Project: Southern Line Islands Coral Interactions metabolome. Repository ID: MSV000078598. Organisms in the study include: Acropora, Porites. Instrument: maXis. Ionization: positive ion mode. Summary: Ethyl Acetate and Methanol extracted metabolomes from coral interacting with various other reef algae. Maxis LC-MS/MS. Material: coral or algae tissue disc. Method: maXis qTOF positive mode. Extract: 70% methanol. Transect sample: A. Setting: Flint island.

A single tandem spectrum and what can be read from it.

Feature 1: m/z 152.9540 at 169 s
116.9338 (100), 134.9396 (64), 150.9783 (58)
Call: Ion formula probably C3H6BrO2+.
